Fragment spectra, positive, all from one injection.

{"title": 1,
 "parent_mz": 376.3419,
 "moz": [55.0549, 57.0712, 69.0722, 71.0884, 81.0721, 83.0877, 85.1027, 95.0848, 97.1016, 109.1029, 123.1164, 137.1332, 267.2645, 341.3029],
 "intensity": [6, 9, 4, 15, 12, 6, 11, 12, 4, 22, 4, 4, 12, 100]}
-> Probably MG 18:0, C21H42O4, as [M+NH4]+. tR 569 s.
Peaks:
m/z 55.0549 C4H7+
m/z 57.0712 C4H9+
m/z 85.1027 C6H13+
m/z 95.0848 C7H11+
m/z 97.1016 C7H13+
m/z 109.1029 C8H13+
m/z 123.1164 C9H15+
m/z 137.1332 C10H17+
m/z 341.3029 C21H41O3+ (loss of H2O + NH3)

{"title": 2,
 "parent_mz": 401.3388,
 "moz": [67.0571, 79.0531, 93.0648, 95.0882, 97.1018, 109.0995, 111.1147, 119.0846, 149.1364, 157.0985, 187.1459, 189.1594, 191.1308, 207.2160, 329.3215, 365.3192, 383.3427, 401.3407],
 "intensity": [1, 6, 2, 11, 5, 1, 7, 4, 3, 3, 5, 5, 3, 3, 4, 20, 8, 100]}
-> Ion formula probably C27H45O2+. tR 569 s.

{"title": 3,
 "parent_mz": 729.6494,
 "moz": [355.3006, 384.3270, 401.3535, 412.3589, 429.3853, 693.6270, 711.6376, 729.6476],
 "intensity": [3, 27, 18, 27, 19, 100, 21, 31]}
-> Ion C46H85N2O4+, likely [M+H]+ of C46H84N2O4; structure open. tR 569 s.
Peaks:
m/z 384.3270 C26H42NO+
m/z 401.3535 C26H45N2O+
m/z 412.3589 C28H46NO+
m/z 429.3853 C28H49N2O+
m/z 693.6270 C46H81N2O2+ (loss of 2 H2O)
m/z 711.6376 C46H83N2O3+ (loss of H2O)
m/z 729.6476 precursor

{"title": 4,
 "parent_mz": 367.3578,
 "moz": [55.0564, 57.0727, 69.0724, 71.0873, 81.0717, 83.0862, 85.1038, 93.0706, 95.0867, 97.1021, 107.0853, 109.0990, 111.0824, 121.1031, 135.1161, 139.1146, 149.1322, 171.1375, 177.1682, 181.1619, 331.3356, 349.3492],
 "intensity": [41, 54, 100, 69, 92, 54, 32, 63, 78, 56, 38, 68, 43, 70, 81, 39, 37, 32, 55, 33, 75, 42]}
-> The ion is C24H47O2+. tR 570 s.

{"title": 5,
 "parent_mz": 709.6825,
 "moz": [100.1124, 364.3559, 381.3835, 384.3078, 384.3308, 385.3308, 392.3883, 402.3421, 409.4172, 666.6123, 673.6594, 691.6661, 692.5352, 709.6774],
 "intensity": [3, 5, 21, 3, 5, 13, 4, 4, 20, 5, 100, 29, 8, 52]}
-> Ion C44H89N2O4+, likely [M+H]+ of C44H88N2O4; structure open. Class: Fatty Acyls. tR 570 s.
Peaks:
m/z 364.3559 C24H46NO+
m/z 381.3835 C24H49N2O+
m/z 385.3308 C23H45O4+
m/z 392.3883 C26H50NO+
m/z 409.4172 C26H53N2O+
m/z 673.6594 C44H85N2O2+ (loss of 2 H2O)
m/z 691.6661 C44H87N2O3+ (loss of H2O)
m/z 709.6774 precursor
Candidates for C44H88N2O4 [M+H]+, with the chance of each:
CCCCCCC(O)CCCCCCCCCCC(=O)NCCCCCCCCNC(=O)CCCCCCCCCCC(O)CCCCCC (in silico), p=0.13
2-hydroxy-N-[4-(2-hydroxyicosanoylamino)butyl]icosanamide, CCCCCCCCCCCCCCCCCCC(O)C(=O)NCCCCNC(=O)C(O)CCCCCCCCCCCCCCCCCC, p=0.04
CCCCCCCCC(O)CCCCCCCCCCC(=O)NCCCCCCNC(=O)CCCCCCCCCCC(O)CCCCCC (in silico), p=0.03
not listed, p=0.80

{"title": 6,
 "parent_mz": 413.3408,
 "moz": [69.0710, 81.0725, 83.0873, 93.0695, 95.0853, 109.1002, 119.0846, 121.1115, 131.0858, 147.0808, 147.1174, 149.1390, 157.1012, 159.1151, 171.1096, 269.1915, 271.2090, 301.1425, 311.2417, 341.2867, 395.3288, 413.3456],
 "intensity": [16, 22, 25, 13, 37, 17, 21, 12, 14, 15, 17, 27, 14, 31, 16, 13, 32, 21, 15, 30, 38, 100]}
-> Ion C28H45O2+, likely [M+H]+ of C28H44O2; structure open. tR 570 s.
Peaks:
m/z 69.0710 C5H9+
m/z 93.0695 C7H9+
m/z 95.0853 C7H11+
m/z 109.1002 C8H13+
m/z 119.0846 C9H11+
m/z 131.0858 C10H11+
m/z 147.0808 C10H11O+
m/z 147.1174 C11H15+
m/z 157.1012 C12H13+
m/z 269.1915 C19H25O+ (loss of C9H20O)
m/z 341.2867 C24H37O+ (loss of C4H8O)
m/z 395.3288 C28H43O+ (loss of H2O)
m/z 413.3456 precursor
Candidates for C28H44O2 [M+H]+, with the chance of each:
1alpha-hydroxyvitamin D2, C=C1C(=CC=C2CCCC3(C)C2CCC3C(C)C=CC(C)C(C)C)CC(O)CC1O, p=0.47
25-hydroxyvitamin D2, C=C1CCC(O)CC1=CC=C1CCCC2(C)C1CCC2C(C)C=CC(C)C(C)(C)O, p=0.12
CCC(C=CCC1CCC2C3C(=O)C=C4CC(O)CCC4(C)C3CCC12C)C(C)C, p=0.03
not listed, p=0.38

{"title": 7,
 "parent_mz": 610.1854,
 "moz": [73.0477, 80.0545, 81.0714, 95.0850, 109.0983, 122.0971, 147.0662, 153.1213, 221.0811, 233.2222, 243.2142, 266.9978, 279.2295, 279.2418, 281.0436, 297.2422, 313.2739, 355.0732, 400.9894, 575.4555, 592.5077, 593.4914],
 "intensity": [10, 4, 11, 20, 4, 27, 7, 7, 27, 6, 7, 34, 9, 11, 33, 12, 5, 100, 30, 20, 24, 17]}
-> Small ions: 122.0971 C8H12N+, 81.0714 C6H9+. tR 570 s.

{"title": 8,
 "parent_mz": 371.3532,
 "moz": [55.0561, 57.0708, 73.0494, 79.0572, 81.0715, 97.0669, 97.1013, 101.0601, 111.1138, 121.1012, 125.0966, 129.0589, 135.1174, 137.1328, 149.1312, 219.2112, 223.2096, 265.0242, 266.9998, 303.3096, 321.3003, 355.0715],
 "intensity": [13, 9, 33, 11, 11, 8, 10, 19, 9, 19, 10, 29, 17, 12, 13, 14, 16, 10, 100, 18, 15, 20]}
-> Small ions: 137.1328 C10H17+, 135.1174 C10H15+, 97.1013 C7H13+, 81.0715 C6H9+, 57.0708 C4H9+. tR 571 s.

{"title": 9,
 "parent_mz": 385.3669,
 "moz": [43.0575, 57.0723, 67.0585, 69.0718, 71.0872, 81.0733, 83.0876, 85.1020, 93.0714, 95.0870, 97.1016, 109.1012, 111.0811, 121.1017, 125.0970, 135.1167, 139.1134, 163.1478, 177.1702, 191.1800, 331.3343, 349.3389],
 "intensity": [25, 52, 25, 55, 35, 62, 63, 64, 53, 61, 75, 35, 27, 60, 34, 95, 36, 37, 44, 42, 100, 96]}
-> Ion C24H49O3+, likely [M+H]+ of C24H48O3; structure open. tR 571 s.
Peaks:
m/z 71.0872 C5H11+
m/z 85.1020 C6H13+
m/z 93.0714 C7H9+
m/z 95.0870 C7H11+
m/z 97.1016 C7H13+
m/z 109.1012 C8H13+
m/z 111.0811 C7H11O+
m/z 121.1017 C9H13+
m/z 125.0970 C8H13O+
m/z 135.1167 C10H15+
m/z 139.1134 C9H15O+
m/z 163.1478 C12H19+
m/z 191.1800 C14H23+ (loss of C10H26O3)
m/z 331.3343 C24H43+ (loss of 3 H2O)
Candidates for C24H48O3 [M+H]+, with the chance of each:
24-hydroxytetracosanoate, O=C(O)CCCCCCCCCCCCCCCCCCCCCCCO, p=0.19
8-hydroxytetracosanoic acid, CCCCCCCCCCCCCCCCC(O)CCCCCCC(=O)O, p=0.04
not listed, p=0.77

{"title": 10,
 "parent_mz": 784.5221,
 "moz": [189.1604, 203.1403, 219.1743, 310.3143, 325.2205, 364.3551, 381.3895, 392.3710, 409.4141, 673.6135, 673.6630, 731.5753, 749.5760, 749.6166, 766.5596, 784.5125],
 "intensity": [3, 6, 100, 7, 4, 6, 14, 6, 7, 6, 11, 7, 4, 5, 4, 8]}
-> Tentatively Irganox 3114, CC(C)(C)c1cc(Cn2c(=O)n(Cc3cc(C(C)(C)C)c(O)c(C(C)(C)C)c3)c(=O)n(Cc3cc(C(C)(C)C)c(O)c(C(C)(C)C)c3)c2=O)cc(C(C)(C)C)c1O (C48H69N3O6, [M+H]+). tR 571 s.
Peaks:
m/z 203.1403 C9H19N2O3+
m/z 219.1743 C15H23O+
m/z 364.3551 C24H46NO+
m/z 409.4141 C26H53N2O+

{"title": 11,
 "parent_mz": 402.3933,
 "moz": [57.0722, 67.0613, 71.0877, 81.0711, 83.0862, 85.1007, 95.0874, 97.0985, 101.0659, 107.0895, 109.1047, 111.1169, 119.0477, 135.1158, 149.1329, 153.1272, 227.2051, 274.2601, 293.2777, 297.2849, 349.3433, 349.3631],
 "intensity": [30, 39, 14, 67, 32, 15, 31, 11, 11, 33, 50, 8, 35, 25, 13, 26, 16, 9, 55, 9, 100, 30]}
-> Ion formula probably C24H52NO3+. Another ion of the same compound would help confirm this. tR 571 s.

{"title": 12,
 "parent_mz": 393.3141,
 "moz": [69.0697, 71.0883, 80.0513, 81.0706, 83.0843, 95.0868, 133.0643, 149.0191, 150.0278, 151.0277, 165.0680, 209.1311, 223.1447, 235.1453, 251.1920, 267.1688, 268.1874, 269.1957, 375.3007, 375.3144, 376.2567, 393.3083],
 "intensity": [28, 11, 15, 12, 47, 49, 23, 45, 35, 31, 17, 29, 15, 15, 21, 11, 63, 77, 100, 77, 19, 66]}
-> Small ions: 95.0868 C7H11+, 83.0843 C6H11+, 81.0706 C6H9+, 69.0697 C5H9+. tR 572 s.

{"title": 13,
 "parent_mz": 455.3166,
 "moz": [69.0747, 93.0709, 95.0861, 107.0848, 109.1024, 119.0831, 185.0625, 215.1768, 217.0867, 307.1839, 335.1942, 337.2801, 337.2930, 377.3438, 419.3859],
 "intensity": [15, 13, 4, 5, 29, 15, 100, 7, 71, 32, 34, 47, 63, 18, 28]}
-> Ion formula probably C29H43O4+. The call may need more than this one scan. tR 572 s.

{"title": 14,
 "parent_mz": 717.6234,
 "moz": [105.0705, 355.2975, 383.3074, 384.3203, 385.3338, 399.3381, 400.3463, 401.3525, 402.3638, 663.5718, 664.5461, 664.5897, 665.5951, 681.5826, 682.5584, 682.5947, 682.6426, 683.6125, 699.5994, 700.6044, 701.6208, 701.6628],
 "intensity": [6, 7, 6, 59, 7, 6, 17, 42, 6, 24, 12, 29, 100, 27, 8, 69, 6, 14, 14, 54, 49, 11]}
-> Ion formula probably C42H85O8+. Another ion of the same compound would help confirm this. tR 573 s.

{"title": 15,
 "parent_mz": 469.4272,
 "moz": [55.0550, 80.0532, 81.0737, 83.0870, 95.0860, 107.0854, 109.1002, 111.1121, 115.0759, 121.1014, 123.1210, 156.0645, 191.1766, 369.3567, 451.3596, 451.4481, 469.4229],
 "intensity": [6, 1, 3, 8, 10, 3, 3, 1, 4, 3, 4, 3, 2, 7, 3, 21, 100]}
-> The ion is C29H57O4+. A better scan would help confirm this. tR 573 s.

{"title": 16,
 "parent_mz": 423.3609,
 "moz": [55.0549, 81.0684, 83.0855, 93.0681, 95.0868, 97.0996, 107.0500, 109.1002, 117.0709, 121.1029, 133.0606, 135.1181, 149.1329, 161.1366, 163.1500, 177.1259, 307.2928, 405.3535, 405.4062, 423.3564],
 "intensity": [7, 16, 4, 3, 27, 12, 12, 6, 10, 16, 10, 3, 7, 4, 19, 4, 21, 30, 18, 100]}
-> Mass differences fit H2O to 405.3535. Small ions: 163.1500 C12H19+, 149.1329 C11H17+, 135.1181 C10H15+, 121.1029 C9H13+, 97.0996 C7H13+, 95.0868 C7H11+, 83.0855 C6H11+, 55.0549 C4H7+. tR 574 s.

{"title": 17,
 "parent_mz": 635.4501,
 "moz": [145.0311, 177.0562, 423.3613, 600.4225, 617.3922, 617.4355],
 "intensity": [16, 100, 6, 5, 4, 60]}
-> Tentatively COc1cc(C=CC(=O)OCCCCCCCCCCCCCCCCCCCCCCCC(=O)OCC(O)CO)ccc1O or a related isomer (C37H62O8, [M+H]+). tR 574 s.
Peaks:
m/z 177.0562 C10H9O3+
m/z 423.3613 C30H47O+
m/z 617.4355 C37H61O7+ (loss of H2O)
Candidates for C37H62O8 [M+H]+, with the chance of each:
COc1cc(C=CC(=O)OCCCCCCCCCCCCCCCCCCCCCCCC(=O)OCC(O)CO)ccc1O, p=0.36
COc1cc(C=CC(=O)OCC(O)COC(=O)CCCCCCCCCCCCCCCCCCCCCCCO)ccc1O (in silico), p=0.04
not listed, p=0.60

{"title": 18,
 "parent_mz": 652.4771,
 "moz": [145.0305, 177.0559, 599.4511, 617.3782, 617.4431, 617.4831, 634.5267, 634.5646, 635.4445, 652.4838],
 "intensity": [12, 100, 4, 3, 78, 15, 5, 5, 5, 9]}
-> Tentatively COc1cc(C=CC(=O)OCCCCCCCCCCCCCCCCCCCCCCCC(=O)OCC(O)CO)ccc1O or a related isomer (C37H62O8, [M+NH4]+). tR 574 s.
Peaks:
m/z 177.0559 C10H9O3+
m/z 599.4511 C34H63O8+ (loss of C3H3N)
m/z 617.4431 C37H61O7+ (loss of H2O + NH3)
m/z 652.4838 precursor
Candidates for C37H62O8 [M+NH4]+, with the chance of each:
COc1cc(C=CC(=O)OCCCCCCCCCCCCCCCCCCCCCCCC(=O)OCC(O)CO)ccc1O, p=0.23
COc1cc(C=CC(=O)OCC(O)COC(=O)CCCCCCCCCCCCCCCCCCCCCCCO)ccc1O (in silico), p=0.07
not listed, p=0.70

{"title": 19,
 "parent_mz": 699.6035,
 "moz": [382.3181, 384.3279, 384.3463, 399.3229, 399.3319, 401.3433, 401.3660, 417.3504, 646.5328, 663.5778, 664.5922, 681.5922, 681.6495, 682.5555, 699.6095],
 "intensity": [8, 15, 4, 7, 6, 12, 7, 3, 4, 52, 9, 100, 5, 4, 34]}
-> Ion formula probably C44H79N2O4+. Class: Steroids and steroid derivatives. tR 574 s.
Peaks:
m/z 384.3279 C26H42NO+
m/z 384.3463 C23H46NO3+
m/z 401.3433 C27H45O2+
m/z 663.5778 C44H75N2O2+ (loss of 2 H2O)
m/z 681.5922 C44H77N2O3+ (loss of H2O)
m/z 699.6095 precursor
Candidates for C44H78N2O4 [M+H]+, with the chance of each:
CCCCCCCCC=CCCCCCCCC(=O)NCCNC(=O)CCC(C)C1CCC2C3C(O)CC4CC(O)CCC4(C)C3CCC12C, p=0.38
not listed, p=0.62

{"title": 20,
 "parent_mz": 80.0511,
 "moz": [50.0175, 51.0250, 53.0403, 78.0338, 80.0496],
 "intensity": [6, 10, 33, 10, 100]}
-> The ion is C5H6N+. tR 574 s.

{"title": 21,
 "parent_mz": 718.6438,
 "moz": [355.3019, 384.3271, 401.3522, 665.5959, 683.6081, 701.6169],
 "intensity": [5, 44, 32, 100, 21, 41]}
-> Ion C44H84N3O4+, likely [M+NH4]+ of C44H80N2O4; structure open. tR 575 s.
Peaks:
m/z 355.3019 C25H39O+
m/z 384.3271 C26H42NO+
m/z 401.3522 C26H45N2O+
m/z 665.5959 C44H77N2O2+ (loss of 2 H2O + NH3)
m/z 683.6081 C44H79N2O3+ (loss of H2O + NH3)
m/z 701.6169 C44H81N2O4+ (loss of NH3)
Candidates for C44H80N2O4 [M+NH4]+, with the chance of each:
CCCCCCC(O)CCCCCCCCCCC(=O)NCc1cccc(CNC(=O)CCCCCCCCCCC(O)CCCCCC)c1, p=0.30
CCCCCCC(O)CCCCCCCCCCC(=O)NCc1ccc(CNC(=O)CCCCCCCCCCC(O)CCCCCC)cc1, p=0.08
not listed, p=0.62

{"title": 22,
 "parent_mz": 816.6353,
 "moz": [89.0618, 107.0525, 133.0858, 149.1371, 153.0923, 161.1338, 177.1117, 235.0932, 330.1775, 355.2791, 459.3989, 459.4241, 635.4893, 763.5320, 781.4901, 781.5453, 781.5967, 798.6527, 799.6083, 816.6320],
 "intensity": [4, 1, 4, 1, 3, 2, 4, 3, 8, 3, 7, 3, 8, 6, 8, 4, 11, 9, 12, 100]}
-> Mass differences fit NH3 to 799.6083, H2O + NH3 to 781.5967. tR 576 s.

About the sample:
Source given for the study: unidentified soil organisms
Acquired on: TripleTOF 5600
Study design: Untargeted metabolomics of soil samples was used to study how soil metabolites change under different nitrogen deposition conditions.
Method: positive mode, TripleTOF 5600
Material: soil
Study: Nitrogen deposition soil samples
Accession: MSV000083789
